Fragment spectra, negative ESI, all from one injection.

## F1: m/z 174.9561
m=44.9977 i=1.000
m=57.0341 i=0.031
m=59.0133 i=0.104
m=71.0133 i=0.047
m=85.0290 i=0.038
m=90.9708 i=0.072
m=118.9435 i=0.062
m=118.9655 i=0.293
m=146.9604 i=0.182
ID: Reads as inorganic or metal-containing ion. Eluted at 3.6 min. Energy setting: 35.

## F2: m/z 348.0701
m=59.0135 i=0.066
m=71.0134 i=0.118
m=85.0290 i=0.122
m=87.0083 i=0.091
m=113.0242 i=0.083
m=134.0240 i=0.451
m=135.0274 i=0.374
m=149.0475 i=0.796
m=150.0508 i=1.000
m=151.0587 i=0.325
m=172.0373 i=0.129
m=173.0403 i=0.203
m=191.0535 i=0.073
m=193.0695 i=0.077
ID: Composition C14H15NNaO8-; not identified further. Another ion of the same compound would help confirm this. Eluted at 3.7 min. Energy setting: 35.

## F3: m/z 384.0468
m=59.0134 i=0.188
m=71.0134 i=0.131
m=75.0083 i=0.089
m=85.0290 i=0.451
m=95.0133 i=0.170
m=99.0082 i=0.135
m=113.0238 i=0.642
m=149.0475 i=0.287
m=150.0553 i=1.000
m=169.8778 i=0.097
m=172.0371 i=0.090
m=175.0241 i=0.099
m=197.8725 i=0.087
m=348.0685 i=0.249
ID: Precursor loses HCl to 348.0685. No confident formula. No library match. Eluted at 3.6 min. Energy setting: 35.

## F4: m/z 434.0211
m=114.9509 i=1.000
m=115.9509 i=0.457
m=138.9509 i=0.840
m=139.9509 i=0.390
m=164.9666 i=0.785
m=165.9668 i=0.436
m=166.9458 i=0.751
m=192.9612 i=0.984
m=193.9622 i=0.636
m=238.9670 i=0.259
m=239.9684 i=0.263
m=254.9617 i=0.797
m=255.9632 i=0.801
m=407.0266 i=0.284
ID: Reads as inorganic or metal-containing ion. Eluted at 3.6 min. Energy setting: 35.

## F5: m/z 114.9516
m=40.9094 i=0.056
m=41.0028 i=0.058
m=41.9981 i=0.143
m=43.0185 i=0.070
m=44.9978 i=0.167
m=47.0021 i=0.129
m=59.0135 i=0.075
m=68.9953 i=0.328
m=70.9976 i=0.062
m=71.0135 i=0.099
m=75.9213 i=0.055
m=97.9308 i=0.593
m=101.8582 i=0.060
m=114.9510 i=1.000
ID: No confident formula. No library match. Eluted at 3.7 min. Energy setting: 35.

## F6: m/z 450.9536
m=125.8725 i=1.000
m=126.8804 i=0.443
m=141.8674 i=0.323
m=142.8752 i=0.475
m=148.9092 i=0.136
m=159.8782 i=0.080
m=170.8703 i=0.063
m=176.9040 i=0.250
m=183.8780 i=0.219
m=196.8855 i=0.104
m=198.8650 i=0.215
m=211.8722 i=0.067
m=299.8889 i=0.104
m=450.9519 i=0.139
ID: Reads as inorganic or metal-containing ion. Eluted at 3.6 min. Energy setting: 35.

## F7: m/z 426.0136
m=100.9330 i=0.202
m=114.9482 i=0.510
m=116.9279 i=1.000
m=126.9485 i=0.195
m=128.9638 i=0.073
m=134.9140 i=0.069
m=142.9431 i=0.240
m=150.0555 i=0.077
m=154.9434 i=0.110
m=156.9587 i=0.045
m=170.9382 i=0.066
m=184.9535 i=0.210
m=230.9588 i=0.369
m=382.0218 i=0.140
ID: Reads as inorganic or metal-containing ion. Eluted at 3.7 min. Energy setting: 35.

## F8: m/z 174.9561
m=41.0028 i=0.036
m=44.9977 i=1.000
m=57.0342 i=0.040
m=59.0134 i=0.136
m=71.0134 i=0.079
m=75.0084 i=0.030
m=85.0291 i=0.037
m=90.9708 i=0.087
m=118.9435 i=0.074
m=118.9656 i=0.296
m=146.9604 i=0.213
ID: Reads as inorganic or metal-containing ion. The spectrum may be mixed. Eluted at 3.7 min. Energy setting: 35.

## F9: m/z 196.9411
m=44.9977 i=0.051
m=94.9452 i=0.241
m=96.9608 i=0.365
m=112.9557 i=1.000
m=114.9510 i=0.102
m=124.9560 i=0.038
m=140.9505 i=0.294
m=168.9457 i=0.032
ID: Reads as inorganic or metal-containing ion. Eluted at 3.7 min. Energy setting: 35.

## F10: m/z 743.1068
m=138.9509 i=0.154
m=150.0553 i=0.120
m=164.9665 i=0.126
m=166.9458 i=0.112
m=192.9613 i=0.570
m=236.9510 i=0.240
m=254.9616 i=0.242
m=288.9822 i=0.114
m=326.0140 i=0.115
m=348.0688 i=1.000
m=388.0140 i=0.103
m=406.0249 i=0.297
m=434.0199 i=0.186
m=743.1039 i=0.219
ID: No confident formula. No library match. Eluted at 3.6 min. Energy setting: 35.

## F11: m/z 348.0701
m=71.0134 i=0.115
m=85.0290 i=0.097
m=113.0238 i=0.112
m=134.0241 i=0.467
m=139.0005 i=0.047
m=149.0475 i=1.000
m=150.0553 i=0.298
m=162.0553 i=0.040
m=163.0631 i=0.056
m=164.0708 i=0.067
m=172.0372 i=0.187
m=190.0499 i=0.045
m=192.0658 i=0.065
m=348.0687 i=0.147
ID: [M+Na-2H]- of C14H17NO8; probably Acetaminophen glucuronide, CC(=O)Nc1ccc(OC2OC(C(=O)O)C(O)C(O)C2O)cc1 or a near isomer. Another ion of the same compound would help confirm this. Eluted at 3.6 min. Energy setting: 35.
Peak assignments: 71.0134 = C3H3O2-; 85.0290 = C4H5O2-; 113.0238 = C5H5O3-; 134.0241 = C7H4NO2-; 139.0005 = C4H4NaO4-; 149.0475 = C8H7NO2-•; 150.0553 = C8H8NO2-; 164.0708 = C9H10NO2-; 172.0372 = C8H7NNaO2-; 190.0499 = C10H8NO3-; 192.0658 = C10H10NO3-; 348.0687 = C14H15NNaO8- precursor

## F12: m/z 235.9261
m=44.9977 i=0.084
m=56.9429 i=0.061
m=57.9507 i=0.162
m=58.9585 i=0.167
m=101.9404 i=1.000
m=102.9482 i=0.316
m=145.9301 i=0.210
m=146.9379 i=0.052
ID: Reads as inorganic or metal-containing ion. Eluted at 3.7 min. Energy setting: 35.

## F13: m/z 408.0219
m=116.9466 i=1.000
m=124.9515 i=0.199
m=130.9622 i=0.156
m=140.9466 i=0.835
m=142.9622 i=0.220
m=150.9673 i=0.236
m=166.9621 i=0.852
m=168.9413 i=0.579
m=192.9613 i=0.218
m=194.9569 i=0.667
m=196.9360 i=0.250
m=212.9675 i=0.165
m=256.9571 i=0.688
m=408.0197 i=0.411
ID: Reads as inorganic or metal-containing ion. Eluted at 3.7 min. Energy setting: 35.

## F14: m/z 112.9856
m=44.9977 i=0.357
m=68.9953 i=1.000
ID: Likely Trifluoroacetic acid, O=C(O)C(F)(F)F (C2HF3O2, [M-H]-). Likely class: Carboxylic acids and derivatives. Eluted at 3.7 min. Energy setting: 35.
Peak assignments: 68.9953 = CF3- (loss of CO2)
Candidates for C2HF3O2 [M-H]-, with the chance of each: Trifluoroacetic acid, O=C(O)C(F)(F)F: 81%; not listed: 19%

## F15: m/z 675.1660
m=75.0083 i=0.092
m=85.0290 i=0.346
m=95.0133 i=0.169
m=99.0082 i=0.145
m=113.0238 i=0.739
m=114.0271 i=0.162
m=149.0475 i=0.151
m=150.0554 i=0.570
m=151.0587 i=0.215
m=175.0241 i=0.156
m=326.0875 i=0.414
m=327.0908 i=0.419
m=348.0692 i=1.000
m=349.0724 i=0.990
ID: Composition C28H32N2NaO16-; not identified further. Another ion of the same compound would help confirm this. Eluted at 3.6 min. Energy setting: 35.
Peak assignments: 75.0083 = C2H3O3-; 85.0290 = C4H5O2-; 95.0133 = C5H3O2-; 99.0082 = C4H3O3-; 113.0238 = C5H5O3-; 149.0475 = C8H7NO2-•; 150.0554 = C8H8NO2-; 175.0241 = C6H7O6-; 326.0875 = C15H15N2NaO5-•

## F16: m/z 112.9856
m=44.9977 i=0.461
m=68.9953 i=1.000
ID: Likely Trifluoroacetic acid, O=C(O)C(F)(F)F (C2HF3O2, [M-H]-). Likely class: Carboxylic acids and derivatives. Eluted at 3.6 min. Energy setting: 35.
Peak assignments: 68.9953 = CF3- (loss of CO2)
Candidates for C2HF3O2 [M-H]-, with the chance of each: Trifluoroacetic acid, O=C(O)C(F)(F)F: 81%; not listed: 19%

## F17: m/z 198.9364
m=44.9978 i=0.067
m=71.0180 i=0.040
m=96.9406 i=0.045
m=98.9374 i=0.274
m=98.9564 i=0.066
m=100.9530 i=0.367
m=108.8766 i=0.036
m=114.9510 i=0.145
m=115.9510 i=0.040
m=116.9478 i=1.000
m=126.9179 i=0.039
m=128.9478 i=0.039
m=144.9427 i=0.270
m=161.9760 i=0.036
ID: Reads as inorganic or metal-containing ion. Eluted at 3.6 min. Energy setting: 35.

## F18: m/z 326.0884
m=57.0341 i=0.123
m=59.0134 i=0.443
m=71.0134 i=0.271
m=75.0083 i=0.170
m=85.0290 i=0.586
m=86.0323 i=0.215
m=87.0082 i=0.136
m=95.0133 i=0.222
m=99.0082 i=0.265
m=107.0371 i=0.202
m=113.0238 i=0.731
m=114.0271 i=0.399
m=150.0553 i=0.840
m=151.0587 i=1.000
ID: [M-H]- of C14H17NO8; a weak lead is Acetaminophen glucuronide, CC(=O)Nc1ccc(OC2OC(C(=O)O)C(O)C(O)C2O)cc1 or something close to it. Likely class: Organooxygen compounds. Eluted at 3.7 min. Energy setting: 35.
Peak assignments: 57.0341 = C3H5O-; 59.0134 = C2H3O2-; 71.0134 = C3H3O2-; 75.0083 = C2H3O3-; 85.0290 = C4H5O2-; 87.0082 = C3H3O3-; 95.0133 = C5H3O2-; 99.0082 = C4H3O3-; 107.0371 = C6H5NO-•; 113.0238 = C5H5O3-; 150.0553 = C8H8NO2-
Candidates for C14H17NO8 [M-H]-, with the chance of each: Acetaminophen glucuronide, CC(=O)Nc1ccc(OC2OC(C(=O)O)C(O)C(O)C2O)cc1: 65%; not listed: 35%

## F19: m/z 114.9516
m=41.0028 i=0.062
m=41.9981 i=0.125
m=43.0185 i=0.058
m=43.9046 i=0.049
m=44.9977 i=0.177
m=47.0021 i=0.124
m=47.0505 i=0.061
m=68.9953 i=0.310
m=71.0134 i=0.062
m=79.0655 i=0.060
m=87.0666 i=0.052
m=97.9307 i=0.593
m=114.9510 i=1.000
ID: No confident formula. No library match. Eluted at 3.6 min. Energy setting: 35.

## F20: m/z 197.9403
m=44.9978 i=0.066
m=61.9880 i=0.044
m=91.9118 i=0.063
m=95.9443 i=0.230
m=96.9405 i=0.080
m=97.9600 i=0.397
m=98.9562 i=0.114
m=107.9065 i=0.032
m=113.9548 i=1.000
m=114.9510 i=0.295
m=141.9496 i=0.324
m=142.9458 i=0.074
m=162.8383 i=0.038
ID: Reads as inorganic or metal-containing ion. Eluted at 3.6 min. Energy setting: 35.

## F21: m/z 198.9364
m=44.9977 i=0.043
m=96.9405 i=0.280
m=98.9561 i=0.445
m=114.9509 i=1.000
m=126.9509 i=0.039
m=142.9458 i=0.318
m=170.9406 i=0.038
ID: Reads as inorganic or metal-containing ion. Eluted at 3.7 min. Energy setting: 35.

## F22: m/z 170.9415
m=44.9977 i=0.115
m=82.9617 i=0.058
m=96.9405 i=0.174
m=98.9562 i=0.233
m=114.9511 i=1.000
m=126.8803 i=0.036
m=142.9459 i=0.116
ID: Reads as inorganic or metal-containing ion. Eluted at 3.7 min. Energy setting: 35.

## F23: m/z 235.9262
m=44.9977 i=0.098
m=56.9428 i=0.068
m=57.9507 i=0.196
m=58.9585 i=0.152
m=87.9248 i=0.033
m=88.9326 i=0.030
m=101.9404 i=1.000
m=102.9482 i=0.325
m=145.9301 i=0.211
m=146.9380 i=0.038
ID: Reads as inorganic or metal-containing ion. Eluted at 3.6 min. Energy setting: 35.

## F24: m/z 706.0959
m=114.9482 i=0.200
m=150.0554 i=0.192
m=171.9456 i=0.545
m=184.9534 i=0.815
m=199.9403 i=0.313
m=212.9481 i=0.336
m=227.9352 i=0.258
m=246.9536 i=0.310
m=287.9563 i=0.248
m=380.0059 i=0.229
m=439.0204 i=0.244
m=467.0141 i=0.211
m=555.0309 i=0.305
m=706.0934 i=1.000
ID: No confident formula. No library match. Eluted at 3.6 min. Energy setting: 35.

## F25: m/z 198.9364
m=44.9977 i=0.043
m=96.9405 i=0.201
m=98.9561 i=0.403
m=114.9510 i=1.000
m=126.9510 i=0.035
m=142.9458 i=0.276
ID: Reads as inorganic or metal-containing ion. Eluted at 3.7 min. Energy setting: 35.

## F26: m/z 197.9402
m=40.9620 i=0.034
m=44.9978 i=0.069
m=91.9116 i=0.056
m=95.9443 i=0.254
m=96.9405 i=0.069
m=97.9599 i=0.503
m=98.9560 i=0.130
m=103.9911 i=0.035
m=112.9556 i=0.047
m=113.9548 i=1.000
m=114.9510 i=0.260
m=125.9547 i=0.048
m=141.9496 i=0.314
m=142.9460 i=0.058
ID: Reads as inorganic or metal-containing ion. Eluted at 3.7 min. Energy setting: 35.

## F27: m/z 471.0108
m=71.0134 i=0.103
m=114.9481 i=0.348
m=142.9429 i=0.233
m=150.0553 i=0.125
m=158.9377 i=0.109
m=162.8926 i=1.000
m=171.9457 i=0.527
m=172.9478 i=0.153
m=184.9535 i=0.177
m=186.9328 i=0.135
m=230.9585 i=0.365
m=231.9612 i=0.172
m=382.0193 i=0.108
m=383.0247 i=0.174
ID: Reads as inorganic or metal-containing ion. Eluted at 3.7 min. Energy setting: 35.

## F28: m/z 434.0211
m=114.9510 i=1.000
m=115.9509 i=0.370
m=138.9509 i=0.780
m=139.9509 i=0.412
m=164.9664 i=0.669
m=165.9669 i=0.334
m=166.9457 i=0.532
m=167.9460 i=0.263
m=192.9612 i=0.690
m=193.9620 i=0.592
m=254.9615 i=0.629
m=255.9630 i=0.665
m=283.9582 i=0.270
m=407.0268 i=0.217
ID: Reads as inorganic or metal-containing ion. Eluted at 3.7 min. Energy setting: 35.

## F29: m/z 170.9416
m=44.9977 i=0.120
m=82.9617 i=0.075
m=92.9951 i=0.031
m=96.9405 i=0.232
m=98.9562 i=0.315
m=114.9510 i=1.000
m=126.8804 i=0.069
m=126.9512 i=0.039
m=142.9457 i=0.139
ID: Reads as inorganic or metal-containing ion. Eluted at 3.6 min. Energy setting: 35.

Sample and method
Organism: Homo sapiens
Acquired on: Thermo Orbitrap Fusion Lumos Tribrid
Study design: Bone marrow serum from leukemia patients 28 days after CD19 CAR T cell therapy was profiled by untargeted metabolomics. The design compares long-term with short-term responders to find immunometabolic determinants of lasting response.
Time: day 28 after CAR T infusion
Treatment: CD19 CAR T cell therapy
Clinical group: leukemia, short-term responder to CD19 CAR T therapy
Method: reversed-phase negative
Material: bone marrow serum
Dataset: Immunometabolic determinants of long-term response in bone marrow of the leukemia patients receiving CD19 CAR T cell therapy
